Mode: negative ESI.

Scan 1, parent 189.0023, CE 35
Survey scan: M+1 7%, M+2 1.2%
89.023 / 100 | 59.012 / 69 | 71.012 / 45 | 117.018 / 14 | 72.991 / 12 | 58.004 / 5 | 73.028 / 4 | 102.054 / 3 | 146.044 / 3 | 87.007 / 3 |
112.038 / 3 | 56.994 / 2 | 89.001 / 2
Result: Best ion formula, uncertain: C6H5O7-. A better scan would help confirm this. Some main peaks are unassigned, so the spectrum may be mixed. Retention time: 216 s.

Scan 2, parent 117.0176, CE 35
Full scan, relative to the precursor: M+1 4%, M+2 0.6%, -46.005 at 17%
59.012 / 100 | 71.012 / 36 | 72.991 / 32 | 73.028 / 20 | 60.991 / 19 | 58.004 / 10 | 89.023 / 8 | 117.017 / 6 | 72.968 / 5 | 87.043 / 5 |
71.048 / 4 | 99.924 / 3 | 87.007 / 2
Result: Precursor loses CO2 to 73.028, CH2O2 to 71.012. Retention time: 226 s.

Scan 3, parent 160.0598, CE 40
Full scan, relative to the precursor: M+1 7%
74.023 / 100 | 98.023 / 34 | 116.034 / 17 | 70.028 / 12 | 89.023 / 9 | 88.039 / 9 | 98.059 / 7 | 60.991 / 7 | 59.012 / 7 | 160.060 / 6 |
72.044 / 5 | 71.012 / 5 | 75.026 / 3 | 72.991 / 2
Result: [M-H]- of C6H11NO4, probably N-acetyl-threonine, CC(=O)NC(C(=O)O)C(C)O. Some main peaks are unassigned, so the spectrum may be mixed. Retention time: 226 s.

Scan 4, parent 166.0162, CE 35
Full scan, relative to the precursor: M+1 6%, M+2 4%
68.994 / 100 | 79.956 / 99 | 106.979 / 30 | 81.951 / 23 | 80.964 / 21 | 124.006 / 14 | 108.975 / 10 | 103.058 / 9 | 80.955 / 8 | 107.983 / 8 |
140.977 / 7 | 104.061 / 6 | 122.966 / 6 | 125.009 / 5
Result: Likely inorganic or metal-containing ion. Retention time: 216 s.

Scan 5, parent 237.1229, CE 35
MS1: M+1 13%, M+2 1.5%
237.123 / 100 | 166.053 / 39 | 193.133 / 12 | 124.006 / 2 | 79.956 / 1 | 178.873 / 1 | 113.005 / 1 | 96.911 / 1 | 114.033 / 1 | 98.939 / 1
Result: Best ion formula, uncertain: C12H17N2O3-. A better scan would help confirm this. Retention time: 222 s.

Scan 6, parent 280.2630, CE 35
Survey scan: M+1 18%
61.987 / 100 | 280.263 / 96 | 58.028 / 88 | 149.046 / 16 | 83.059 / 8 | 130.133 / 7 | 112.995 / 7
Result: Best ion formula, uncertain: C18H34NO-. A better scan would help confirm this. Some main peaks are unassigned, so the spectrum may be mixed. Retention time: 213 s.

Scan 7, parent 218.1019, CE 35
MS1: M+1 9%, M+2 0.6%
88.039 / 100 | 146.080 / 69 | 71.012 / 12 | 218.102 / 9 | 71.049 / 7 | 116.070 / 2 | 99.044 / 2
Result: Best structure, with high confidence: pantothenic acid, CC(C)(CO)C(O)C(=O)NCCC(=O)O (C9H17NO5, [M-H]-). Retention time: 229 s.

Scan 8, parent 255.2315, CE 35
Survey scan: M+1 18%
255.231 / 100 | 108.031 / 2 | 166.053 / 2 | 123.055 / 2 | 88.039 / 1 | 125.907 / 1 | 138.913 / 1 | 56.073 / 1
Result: Best ion formula, uncertain: C16H31O2-. Retention time: 229 s.

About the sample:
Species: Mus musculus
Instrument: Thermo Q Exactive Orbitrap
Health: normal pregnancy (euglycemic)
Time: embryonic day 15
Genotype: wild type dam
Treatment: 13C-glucose infusion of dam for 3 hours
Material: fetal brain
Project: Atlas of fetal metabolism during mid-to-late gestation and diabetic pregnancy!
